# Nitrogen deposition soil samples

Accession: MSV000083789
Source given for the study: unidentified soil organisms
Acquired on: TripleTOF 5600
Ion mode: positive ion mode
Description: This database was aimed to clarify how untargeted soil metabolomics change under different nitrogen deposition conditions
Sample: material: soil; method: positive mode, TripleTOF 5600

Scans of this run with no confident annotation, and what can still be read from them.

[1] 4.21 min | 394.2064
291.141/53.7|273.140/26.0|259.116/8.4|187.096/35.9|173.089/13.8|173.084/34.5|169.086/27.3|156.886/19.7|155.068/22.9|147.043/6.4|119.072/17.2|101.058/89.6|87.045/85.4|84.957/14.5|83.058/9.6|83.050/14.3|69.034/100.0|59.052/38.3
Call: Composition C17H32NO9+; not identified further. Likely class: Carboxylic acids and derivatives. A better scan would help confirm this.
Assigned peaks: 259.116 C12H19O6+ | 187.096 C9H15O4+ | 173.084 C11H11NO+• | 169.086 C9H13O3+ | 147.043 C9H7O2+ | 87.045 C4H7O2+ | 83.050 C5H7O+ | 69.034 C4H5O+

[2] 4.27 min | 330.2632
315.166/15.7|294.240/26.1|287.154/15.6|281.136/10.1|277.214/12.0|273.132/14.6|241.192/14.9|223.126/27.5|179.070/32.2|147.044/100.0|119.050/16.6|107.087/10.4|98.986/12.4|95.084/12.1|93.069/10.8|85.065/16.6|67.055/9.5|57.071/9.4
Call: Tentative composition C18H36NO4+. A better scan would help confirm this.

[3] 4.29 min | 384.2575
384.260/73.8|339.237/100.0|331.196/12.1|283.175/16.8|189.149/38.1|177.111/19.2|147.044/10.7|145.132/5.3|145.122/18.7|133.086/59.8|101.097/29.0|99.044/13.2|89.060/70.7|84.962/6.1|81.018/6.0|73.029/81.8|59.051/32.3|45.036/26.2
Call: Mass differences fit CH3NO to 339.237. Fragments with one fitting formula: 89.060 C4H9O2+, 73.029 C3H5O2+. Candidate ion formulas, none certain: C17H38NO8+, score 0.10. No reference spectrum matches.

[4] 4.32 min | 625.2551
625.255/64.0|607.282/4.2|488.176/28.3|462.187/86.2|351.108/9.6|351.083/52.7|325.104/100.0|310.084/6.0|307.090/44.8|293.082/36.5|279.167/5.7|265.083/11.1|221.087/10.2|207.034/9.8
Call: Likely Grossamide or its isomer, COc1cc(C2Oc3c(OC)cc(C=CC(=O)NCCc4ccc(O)cc4)cc3C2C(=O)NCCc2ccc(O)cc2)ccc1O or a close isomer (C36H36N2O8, [M+H]+).
Ranked candidates for C36H36N2O8 [M+H]+: Grossamide or its isomer, COc1cc(C2Oc3c(OC)cc(C=CC(=O)NCCc4ccc(O)cc4)cc3C2C(=O)NCCc2ccc(O)cc2)ccc1O 25% | COc1cc(O)cc(C2Oc3c(OC)cc(C=CC(=O)NCCc4ccc(O)cc4)cc3C2C(=O)NCCc2ccc(O)cc2)c1 3% | something else 72%
Assigned peaks: 625.255 precursor | 488.176 C31H24N2O4+• | 462.187 C34H24NO+ | 351.108 C17H19O8+ | 351.083 C15H15N2O8+ | 325.104 C14H17N2O7+ | 310.084 C21H12NO2+ | 307.090 C14H15N2O6+ | 293.082 C18H13O4+ | 265.083 C12H13N2O5+

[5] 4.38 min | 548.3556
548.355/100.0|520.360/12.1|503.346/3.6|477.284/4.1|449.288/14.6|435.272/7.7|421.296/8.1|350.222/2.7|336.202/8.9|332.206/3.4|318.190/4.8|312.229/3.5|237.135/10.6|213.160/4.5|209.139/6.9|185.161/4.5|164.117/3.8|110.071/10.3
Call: Ion C27H46N7O5+, likely [M+H]+ of C27H45N7O5; structure open.
Assigned peaks: 548.355 precursor | 520.360 C26H46N7O4+ | 477.284 C23H37N6O5+ | 449.288 C22H37N6O4+ | 318.190 C11H24N7O4+ | 312.229 C16H30N3O3+ | 237.135 C11H17N4O2+ | 213.160 C11H21N2O2+ | 164.117 C9H14N3+ | 110.071 C5H8N3+

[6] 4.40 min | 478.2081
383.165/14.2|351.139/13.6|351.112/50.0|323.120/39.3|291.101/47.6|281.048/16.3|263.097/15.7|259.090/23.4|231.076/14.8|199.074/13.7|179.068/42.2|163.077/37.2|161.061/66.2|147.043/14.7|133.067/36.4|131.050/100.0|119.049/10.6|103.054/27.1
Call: Tentative composition C24H32NO9+. This ion alone may not settle the call.
Assigned peaks: 199.074 C13H11O2+ | 161.061 C10H9O2+ | 147.043 C9H7O2+ | 131.050 C9H7O+ | 119.049 C8H7O+ | 103.054 C8H7+

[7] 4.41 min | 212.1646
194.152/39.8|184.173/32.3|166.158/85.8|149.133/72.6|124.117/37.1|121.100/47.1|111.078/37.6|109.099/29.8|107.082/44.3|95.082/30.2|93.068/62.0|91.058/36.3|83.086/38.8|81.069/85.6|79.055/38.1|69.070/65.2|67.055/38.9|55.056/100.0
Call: Composition C12H22NO2+; not identified further. A better scan would help confirm this. Much of the strong signal is not assigned to this ion.

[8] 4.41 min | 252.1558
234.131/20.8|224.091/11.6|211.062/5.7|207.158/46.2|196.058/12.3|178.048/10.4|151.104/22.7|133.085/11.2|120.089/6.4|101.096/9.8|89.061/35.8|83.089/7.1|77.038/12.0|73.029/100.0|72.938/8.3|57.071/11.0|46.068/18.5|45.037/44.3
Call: Fragments with one fitting formula: 73.029 C3H5O2+, 57.071 C4H9+. Formula: undetermined. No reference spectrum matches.

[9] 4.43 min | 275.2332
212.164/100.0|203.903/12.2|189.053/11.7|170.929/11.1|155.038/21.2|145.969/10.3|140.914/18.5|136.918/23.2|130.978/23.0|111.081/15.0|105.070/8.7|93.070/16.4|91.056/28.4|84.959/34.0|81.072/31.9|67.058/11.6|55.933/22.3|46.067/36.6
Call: Formula: undetermined. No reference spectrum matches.

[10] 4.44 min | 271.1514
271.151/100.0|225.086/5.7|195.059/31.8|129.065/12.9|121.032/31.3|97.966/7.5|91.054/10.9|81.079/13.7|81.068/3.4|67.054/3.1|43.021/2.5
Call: Fragments with one fitting formula: 91.054 C7H7+, 67.054 C5H7+. Formula: undetermined. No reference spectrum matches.

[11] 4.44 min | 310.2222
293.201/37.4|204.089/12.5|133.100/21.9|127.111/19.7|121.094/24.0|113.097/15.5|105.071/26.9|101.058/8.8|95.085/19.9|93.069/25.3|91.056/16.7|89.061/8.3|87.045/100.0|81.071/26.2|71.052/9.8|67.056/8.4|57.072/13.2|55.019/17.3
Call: Fragments with one fitting formula: 113.097 C7H13O+, 105.071 C8H9+, 95.085 C7H11+, 87.045 C4H7O2+, 55.019 C3H3O+. Formula: undetermined. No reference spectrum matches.

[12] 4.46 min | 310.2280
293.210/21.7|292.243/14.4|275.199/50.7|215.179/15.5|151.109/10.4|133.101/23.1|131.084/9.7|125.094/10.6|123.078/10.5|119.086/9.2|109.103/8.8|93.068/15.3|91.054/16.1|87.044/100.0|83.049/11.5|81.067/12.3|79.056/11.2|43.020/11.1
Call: Fragments with one fitting formula: 133.101 C10H13+, 119.086 C9H11+, 87.044 C4H7O2+. Formula: undetermined. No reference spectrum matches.

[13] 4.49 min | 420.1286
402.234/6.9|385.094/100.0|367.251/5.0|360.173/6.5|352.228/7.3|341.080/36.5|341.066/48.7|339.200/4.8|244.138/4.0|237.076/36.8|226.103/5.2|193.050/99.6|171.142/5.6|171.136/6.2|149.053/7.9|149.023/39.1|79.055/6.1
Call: Tentatively O=C(O)c1ccc(C(=O)OCCOC(=O)c2ccc(C(=O)OCCO)cc2)cc1 (C20H18O9, [M+NH4]+). Likely class: Benzene and substituted derivatives.
Ranked candidates for C20H18O9 [M+NH4]+: O=C(O)c1ccc(C(=O)OCCOC(=O)c2ccc(C(=O)OCCO)cc2)cc1 59% | O=C(O)c1cccc(C(=O)OCCOC(=O)c2ccc(C(=O)OCCO)cc2)c1 5% | something else 36%
Assigned peaks: 385.094 C20H17O8+ | 341.066 C18H13O7+ | 237.076 C12H13O5+ | 193.050 C10H9O4+ | 149.023 C8H5O3+ | 79.055 C6H7+

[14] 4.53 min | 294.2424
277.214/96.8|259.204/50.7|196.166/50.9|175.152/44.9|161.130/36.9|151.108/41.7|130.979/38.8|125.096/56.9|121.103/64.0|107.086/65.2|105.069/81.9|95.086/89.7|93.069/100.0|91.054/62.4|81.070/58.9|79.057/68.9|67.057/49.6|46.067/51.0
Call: Composition C18H32NO2+; not identified further.

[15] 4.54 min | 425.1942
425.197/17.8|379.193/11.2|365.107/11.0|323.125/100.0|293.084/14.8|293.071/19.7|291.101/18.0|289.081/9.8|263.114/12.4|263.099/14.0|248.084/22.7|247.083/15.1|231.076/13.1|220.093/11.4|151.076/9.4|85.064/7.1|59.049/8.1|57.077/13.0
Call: Tentative composition C25H29O6+. A better scan would help confirm this.

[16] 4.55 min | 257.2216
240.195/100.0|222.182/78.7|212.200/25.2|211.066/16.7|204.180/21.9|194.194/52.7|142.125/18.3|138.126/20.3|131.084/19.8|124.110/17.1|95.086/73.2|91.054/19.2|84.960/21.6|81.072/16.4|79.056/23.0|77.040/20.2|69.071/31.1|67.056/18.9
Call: Tentative composition C14H29N2O2+. This ion alone may not settle the call.

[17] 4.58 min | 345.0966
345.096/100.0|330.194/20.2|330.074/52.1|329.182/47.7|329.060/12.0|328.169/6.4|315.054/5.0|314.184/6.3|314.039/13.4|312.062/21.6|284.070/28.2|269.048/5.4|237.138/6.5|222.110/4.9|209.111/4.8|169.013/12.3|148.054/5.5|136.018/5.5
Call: Composition C18H17O7+; not identified further. A better scan would help confirm this.

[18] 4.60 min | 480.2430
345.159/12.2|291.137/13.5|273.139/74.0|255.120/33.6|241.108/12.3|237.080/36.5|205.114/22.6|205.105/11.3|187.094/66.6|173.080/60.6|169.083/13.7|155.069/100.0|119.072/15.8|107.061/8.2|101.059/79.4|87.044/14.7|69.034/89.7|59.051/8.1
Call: Composition C21H38NO11+; not identified further. A better scan would help confirm this.

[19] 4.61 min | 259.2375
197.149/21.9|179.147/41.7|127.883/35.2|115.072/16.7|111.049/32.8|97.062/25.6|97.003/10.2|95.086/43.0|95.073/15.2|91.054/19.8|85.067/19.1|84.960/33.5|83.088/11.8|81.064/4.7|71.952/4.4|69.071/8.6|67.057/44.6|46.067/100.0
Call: Fragments with one fitting formula: 69.071 C5H9+. Formula: undetermined. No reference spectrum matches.

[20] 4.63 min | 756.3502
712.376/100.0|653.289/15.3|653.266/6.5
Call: Candidate ion formulas, none certain: C43H54N3O5S2+, score 0.21. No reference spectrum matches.

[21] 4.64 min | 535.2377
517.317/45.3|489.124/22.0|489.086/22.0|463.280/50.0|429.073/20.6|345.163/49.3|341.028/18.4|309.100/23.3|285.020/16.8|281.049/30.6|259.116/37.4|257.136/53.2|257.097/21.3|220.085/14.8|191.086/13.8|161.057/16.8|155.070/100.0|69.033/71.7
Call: Tentative composition C24H39O13+. This ion alone may not settle the call.

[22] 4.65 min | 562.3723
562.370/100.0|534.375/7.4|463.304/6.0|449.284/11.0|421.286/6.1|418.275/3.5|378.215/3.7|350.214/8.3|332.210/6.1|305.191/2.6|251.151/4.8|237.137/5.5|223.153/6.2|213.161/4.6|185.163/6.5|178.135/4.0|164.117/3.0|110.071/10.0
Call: Ion C28H48N7O5+, likely [M+H]+ of C28H47N7O5; structure open. Likely class: Carboxylic acids and derivatives.
Assigned peaks: 562.370 precursor | 534.375 C27H48N7O4+ | 463.304 C23H39N6O4+ | 449.284 C22H37N6O4+ | 418.275 C17H36N7O5+ | 378.215 C18H28N5O4+ | 350.214 C12H28N7O5+ | 251.151 C12H19N4O2+ | 237.137 C13H19NO3+• | 213.161 C11H21N2O2+ | 178.135 C10H16N3+ | 164.117 C9H14N3+ | 110.071 C5H8N3+

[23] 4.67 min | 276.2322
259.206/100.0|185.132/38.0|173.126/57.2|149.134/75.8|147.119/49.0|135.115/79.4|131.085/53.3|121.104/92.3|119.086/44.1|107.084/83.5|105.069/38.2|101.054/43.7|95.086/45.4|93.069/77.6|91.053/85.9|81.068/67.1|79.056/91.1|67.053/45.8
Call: Composition C18H30NO+; not identified further. A better scan would help confirm this.

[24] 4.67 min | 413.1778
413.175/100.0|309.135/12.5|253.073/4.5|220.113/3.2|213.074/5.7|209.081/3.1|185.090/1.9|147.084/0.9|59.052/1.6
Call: Ion C18H30NaO9+, likely [M+Na]+ of C18H30O9; structure open. A better scan would help confirm this.
Ranked candidates for C18H30O9 [M+Na]+: CCOC(=O)CC(C)OC(=O)CC(C)OC(=O)CC(C)OC(=O)CC(C)O (in silico) 16% | something else 84%
Assigned peaks: 413.175 precursor | 309.135 C16H21O6+ | 209.081 C11H13O4+

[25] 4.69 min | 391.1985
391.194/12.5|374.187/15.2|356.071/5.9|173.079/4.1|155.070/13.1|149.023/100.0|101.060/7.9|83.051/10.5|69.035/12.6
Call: Ion C18H31O9+, likely [M+H]+ of C18H30O9; structure open. Likely class: Carboxylic acids and derivatives. A better scan would help confirm this.
Assigned peaks: 391.194 precursor | 155.070 C8H11O3+ | 149.023 C8H5O3+ | 101.060 C5H9O2+
